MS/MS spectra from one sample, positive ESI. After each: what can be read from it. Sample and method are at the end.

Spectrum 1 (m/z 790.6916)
491.5135 (311),
493.4598 (999) C32H61O3+,
494.2082 (20),
519.4769 (712) C34H63O3+,
521.5090 (31),
545.4974 (249),
547.5128 (314),
573.5226 (786) C38H69O3+,
575.5263 (56),
601.5797 (402) C40H75NO2+•,
755.7480 (119),
773.7015 (909),
790.6872 (36) C49H92NO6+ precursor
Annotation: The ion is C49H92NO6+. Likely class: Glycerolipids. This scan alone may not settle the call. Estimated probability 0.98. Eluted at 1567 s.

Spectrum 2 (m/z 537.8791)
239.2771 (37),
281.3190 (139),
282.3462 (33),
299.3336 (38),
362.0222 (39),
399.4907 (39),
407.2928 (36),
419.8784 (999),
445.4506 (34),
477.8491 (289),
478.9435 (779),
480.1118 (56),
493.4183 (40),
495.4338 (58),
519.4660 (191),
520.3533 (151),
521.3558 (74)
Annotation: Reads as inorganic or metal-containing ion. Estimated probability 0.80. Eluted at 1582 s.

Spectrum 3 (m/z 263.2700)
104.9923 (20),
132.1385 (999) C7H18NO+ (loss of C7H17NO)
Annotation: Ion formula probably C14H35N2O2+. Estimated probability 0.74. Eluted at 1582 s.

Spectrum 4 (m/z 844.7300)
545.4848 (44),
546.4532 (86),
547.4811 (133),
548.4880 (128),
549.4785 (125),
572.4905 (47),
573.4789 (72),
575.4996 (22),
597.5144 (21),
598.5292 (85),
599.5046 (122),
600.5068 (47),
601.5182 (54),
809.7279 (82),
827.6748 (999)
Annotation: The ion is C53H96NO6+. The selected precursor is its M+2 isotope peak. Eluted at 1585 s.

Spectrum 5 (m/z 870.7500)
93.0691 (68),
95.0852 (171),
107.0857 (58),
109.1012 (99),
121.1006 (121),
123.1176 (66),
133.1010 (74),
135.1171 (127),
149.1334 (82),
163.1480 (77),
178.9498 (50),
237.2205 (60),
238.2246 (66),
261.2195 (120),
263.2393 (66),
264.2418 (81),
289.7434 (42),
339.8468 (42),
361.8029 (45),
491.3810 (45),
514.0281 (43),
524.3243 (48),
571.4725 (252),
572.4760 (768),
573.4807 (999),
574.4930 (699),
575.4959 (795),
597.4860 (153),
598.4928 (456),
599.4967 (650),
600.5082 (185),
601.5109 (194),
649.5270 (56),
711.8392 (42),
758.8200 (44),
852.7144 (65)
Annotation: Ion formula probably C55H100NO6+. This scan alone may not settle the call. Eluted at 1587 s.

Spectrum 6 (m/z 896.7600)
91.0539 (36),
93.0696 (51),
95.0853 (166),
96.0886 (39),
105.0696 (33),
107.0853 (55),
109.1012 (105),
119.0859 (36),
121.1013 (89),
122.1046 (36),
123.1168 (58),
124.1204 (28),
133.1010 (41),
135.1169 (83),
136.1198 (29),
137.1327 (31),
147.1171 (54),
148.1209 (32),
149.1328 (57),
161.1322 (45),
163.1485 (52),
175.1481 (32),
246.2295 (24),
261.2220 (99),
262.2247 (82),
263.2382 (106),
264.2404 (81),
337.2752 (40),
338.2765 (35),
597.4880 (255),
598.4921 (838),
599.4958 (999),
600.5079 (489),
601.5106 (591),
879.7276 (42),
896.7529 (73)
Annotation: Ion formula probably C57H100NO6+. The selected precursor is its M+2 isotope peak. Eluted at 1591 s.

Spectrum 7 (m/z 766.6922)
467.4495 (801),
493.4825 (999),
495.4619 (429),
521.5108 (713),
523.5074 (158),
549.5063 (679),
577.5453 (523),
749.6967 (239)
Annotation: The ion is C47H92NO6+. This scan alone may not settle the call. Eluted at 1599 s.

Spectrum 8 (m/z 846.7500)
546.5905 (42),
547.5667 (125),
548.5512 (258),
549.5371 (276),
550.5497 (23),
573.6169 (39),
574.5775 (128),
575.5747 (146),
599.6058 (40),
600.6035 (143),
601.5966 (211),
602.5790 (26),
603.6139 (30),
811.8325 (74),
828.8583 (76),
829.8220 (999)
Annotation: Ion formula probably C53H98NO6+. The selected precursor is its M+2 isotope peak. Eluted at 1609 s.

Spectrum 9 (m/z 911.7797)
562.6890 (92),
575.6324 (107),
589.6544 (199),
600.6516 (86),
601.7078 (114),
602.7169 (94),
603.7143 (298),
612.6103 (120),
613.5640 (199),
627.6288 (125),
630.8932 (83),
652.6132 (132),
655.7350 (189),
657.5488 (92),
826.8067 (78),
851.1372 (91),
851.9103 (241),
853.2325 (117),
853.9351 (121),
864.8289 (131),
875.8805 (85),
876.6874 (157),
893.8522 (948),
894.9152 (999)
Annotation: Ion formula probably C57H103N2O6+. Another ion of the same compound would help confirm this. Eluted at 1615 s.

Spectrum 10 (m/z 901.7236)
95.0855 (23) C7H11+,
109.1013 (15),
121.1014 (11),
123.1171 (14),
135.1171 (9),
263.2377 (31) C18H31O+,
303.2305 (21) C18H32NaO2+,
597.4893 (14),
599.5052 (267) C39H67O4+,
600.5091 (87),
601.5186 (19),
619.4733 (21) C41H63O4+,
621.4869 (379),
622.4905 (132),
623.4999 (26) C39H68NaO4+,
901.7277 (999) C57H98NaO6+ precursor
Annotation: Ion formula probably C57H98NaO6+. Eluted at 1615 s.

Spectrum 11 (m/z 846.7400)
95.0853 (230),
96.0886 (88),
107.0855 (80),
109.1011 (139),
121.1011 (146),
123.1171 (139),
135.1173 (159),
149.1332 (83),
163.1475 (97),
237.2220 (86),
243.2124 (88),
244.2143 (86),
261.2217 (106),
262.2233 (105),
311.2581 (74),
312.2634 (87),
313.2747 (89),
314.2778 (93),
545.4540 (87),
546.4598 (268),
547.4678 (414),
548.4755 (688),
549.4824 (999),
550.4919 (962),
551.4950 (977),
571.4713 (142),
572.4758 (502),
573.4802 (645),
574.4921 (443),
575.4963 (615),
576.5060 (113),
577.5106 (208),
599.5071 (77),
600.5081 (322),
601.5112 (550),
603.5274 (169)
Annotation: By mass alone: 163.1475 C12H19+, 149.1332 C11H17+, 135.1173 C10H15+, 123.1171 C9H15+, 121.1011 C9H13+, 109.1011 C8H13+, 107.0855 C8H11+, 95.0853 C7H11+. Eluted at 1617 s.

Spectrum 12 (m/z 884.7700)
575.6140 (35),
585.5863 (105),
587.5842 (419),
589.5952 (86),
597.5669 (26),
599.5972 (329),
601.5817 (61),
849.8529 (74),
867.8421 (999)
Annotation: Ion formula probably C56H102NO6+. Much of the strong signal is not assigned to this ion. Eluted at 1628 s.

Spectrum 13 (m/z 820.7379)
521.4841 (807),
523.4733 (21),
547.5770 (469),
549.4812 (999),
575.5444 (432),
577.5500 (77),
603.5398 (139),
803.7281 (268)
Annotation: Ion formula probably C51H98NO6+. Eluted at 1631 s.

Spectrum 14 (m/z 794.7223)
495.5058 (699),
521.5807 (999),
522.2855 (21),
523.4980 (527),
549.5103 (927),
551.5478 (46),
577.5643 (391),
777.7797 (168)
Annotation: Ion formula probably C49H96NO6+. This scan alone may not settle the call. Eluted at 1631 s.

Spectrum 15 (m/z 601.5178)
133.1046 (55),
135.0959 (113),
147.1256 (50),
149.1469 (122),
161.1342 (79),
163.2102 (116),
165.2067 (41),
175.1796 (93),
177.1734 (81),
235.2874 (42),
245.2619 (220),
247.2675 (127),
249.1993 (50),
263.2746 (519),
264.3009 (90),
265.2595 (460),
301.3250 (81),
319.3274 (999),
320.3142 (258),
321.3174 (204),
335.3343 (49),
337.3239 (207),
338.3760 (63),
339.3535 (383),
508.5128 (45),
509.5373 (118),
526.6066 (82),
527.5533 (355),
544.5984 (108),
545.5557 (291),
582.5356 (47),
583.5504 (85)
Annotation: Ion formula probably C39H69O4+. This scan alone may not settle the call. Eluted at 1640 s.

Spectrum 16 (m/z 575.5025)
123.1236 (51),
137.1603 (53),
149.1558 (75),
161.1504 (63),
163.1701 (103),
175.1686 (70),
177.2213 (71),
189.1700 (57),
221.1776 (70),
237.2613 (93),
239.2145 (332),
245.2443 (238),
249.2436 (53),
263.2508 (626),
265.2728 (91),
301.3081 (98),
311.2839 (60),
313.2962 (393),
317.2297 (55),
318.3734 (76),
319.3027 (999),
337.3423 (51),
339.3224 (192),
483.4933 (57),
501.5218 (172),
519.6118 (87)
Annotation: Ion formula probably C37H67O4+. This scan alone may not settle the call. Eluted at 1645 s.

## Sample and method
Mass spectrometer: LTQ Velos ETD
Method: LC-MS/MS lipidomics positive mode
Run type: pooled QC
Title: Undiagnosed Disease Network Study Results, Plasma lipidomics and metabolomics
